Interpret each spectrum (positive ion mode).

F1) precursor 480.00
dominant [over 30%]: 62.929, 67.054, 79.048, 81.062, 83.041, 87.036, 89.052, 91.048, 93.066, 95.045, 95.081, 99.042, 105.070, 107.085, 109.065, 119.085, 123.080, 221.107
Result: Reads as inorganic or metal-containing ion. This scan alone may not settle the call. Confidence 0.78. It comes off at 363 s.

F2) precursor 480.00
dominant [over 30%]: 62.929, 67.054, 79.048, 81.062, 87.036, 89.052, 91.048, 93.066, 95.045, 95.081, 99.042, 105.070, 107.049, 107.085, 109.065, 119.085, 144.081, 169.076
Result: Reads as inorganic or metal-containing ion. This scan alone may not settle the call. Confidence 0.78. It comes off at 364 s.

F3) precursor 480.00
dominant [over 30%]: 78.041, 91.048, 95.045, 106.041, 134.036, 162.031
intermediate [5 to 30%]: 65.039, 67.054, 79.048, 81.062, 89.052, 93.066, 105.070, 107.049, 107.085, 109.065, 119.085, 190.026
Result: Reads as inorganic or metal-containing ion. This scan alone may not settle the call. Confidence 0.78. It comes off at 358 s.

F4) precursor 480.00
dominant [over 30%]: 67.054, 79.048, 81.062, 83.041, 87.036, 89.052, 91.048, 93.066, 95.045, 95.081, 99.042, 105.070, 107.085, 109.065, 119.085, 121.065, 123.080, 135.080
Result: Reads as inorganic or metal-containing ion. This scan alone may not settle the call. Confidence 0.78. It comes off at 370 s.

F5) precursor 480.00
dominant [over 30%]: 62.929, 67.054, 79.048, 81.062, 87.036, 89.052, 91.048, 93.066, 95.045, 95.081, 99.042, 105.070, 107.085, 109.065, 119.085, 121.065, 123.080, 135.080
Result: Reads as inorganic or metal-containing ion. This scan alone may not settle the call. Confidence 0.78. It comes off at 369 s.

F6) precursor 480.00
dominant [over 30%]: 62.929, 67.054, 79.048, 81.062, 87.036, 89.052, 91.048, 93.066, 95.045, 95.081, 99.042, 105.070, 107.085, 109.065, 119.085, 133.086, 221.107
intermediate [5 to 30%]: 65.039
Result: Reads as inorganic or metal-containing ion. This scan alone may not settle the call. Confidence 0.78. It comes off at 360 s.

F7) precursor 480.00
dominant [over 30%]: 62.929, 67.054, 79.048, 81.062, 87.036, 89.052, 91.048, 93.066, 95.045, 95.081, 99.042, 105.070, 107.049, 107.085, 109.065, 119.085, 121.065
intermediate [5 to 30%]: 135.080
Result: Reads as inorganic or metal-containing ion. This scan alone may not settle the call. Confidence 0.78. It comes off at 370 s.

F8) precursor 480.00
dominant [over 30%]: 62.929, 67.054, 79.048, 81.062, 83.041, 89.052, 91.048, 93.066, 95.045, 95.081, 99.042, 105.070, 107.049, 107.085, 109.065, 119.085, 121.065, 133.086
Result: Reads as inorganic or metal-containing ion. This scan alone may not settle the call. Confidence 0.78. It comes off at 371 s.

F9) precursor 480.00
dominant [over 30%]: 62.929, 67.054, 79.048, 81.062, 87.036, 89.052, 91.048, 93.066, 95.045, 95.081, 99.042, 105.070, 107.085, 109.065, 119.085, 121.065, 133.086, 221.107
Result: Reads as inorganic or metal-containing ion. This scan alone may not settle the call. Confidence 0.78. It comes off at 361 s.

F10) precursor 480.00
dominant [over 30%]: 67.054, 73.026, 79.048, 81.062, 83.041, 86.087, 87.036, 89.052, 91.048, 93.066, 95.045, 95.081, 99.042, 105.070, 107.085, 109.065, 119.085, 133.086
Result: Reads as inorganic or metal-containing ion. This scan alone may not settle the call. Confidence 0.78. It comes off at 367 s.

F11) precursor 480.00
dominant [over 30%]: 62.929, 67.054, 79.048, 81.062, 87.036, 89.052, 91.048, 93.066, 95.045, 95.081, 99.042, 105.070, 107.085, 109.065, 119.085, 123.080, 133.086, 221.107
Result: Reads as inorganic or metal-containing ion. This scan alone may not settle the call. Confidence 0.78. It comes off at 362 s.

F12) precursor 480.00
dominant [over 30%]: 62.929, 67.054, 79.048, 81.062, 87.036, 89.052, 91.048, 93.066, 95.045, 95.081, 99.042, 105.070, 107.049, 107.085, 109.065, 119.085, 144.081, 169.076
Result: Reads as inorganic or metal-containing ion. This scan alone may not settle the call. Confidence 0.78. It comes off at 365 s.

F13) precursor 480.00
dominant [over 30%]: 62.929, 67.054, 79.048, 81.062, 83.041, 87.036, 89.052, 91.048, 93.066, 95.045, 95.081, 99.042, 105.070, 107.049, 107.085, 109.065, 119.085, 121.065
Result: Reads as inorganic or metal-containing ion. This scan alone may not settle the call. Confidence 0.78. It comes off at 363 s.

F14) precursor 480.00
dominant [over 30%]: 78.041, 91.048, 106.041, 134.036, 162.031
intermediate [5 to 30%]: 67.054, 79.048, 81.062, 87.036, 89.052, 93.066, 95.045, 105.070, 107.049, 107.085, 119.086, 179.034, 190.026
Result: Reads as inorganic or metal-containing ion. This scan alone may not settle the call. Confidence 0.78. It comes off at 358 s.

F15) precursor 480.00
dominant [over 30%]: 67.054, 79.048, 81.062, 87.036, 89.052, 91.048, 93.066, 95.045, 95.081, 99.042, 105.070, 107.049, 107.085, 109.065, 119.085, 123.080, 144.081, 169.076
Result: Reads as inorganic or metal-containing ion. This scan alone may not settle the call. Confidence 0.78. It comes off at 364 s.

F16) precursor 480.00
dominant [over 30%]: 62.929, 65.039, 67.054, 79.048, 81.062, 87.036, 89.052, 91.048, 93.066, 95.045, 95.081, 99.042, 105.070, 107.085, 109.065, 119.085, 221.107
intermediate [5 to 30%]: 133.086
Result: Reads as inorganic or metal-containing ion. This scan alone may not settle the call. Confidence 0.78. It comes off at 360 s.

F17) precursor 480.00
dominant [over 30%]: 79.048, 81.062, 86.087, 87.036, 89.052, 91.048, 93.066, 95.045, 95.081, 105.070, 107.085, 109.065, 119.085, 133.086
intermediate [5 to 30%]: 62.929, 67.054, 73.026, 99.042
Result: Reads as inorganic or metal-containing ion. This scan alone may not settle the call. Confidence 0.78. It comes off at 366 s.

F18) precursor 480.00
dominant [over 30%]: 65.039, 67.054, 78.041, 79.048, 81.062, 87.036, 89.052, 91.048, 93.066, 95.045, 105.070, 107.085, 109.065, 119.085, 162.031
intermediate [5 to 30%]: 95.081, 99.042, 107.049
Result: Reads as inorganic or metal-containing ion. This scan alone may not settle the call. Confidence 0.78. It comes off at 359 s.

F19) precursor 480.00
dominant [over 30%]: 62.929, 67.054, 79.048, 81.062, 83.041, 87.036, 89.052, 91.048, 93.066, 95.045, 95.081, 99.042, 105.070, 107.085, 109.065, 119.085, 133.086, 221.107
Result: Reads as inorganic or metal-containing ion. This scan alone may not settle the call. Confidence 0.78. It comes off at 361 s.

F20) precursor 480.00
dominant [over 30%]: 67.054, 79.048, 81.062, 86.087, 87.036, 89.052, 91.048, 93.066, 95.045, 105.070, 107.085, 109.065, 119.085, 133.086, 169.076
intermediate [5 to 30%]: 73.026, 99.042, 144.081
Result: Reads as inorganic or metal-containing ion. This scan alone may not settle the call. Confidence 0.78. It comes off at 366 s.

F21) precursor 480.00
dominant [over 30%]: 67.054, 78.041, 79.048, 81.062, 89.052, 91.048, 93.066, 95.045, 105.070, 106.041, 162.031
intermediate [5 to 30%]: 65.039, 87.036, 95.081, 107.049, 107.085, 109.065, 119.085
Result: Reads as inorganic or metal-containing ion. This scan alone may not settle the call. Confidence 0.78. It comes off at 359 s.

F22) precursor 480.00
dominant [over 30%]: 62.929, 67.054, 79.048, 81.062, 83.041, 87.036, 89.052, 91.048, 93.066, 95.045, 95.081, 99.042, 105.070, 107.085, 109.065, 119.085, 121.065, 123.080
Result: Reads as inorganic or metal-containing ion. This scan alone may not settle the call. Confidence 0.78. It comes off at 368 s.

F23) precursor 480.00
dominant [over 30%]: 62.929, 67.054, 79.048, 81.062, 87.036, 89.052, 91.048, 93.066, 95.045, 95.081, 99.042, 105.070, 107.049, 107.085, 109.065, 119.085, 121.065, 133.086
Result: Reads as inorganic or metal-containing ion. This scan alone may not settle the call. Confidence 0.78. It comes off at 367 s.

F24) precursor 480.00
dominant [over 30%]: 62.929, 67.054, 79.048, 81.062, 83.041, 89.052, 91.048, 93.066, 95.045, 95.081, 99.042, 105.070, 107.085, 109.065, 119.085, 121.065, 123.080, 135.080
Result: Reads as inorganic or metal-containing ion. This scan alone may not settle the call. Confidence 0.78. It comes off at 368 s.

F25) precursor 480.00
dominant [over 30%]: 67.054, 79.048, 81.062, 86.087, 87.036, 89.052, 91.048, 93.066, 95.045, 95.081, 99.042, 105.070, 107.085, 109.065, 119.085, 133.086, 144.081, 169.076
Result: Reads as inorganic or metal-containing ion. This scan alone may not settle the call. Confidence 0.78. It comes off at 365 s.

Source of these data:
Organism listed for the study: Water
Material: river water passive sampler extract
Method: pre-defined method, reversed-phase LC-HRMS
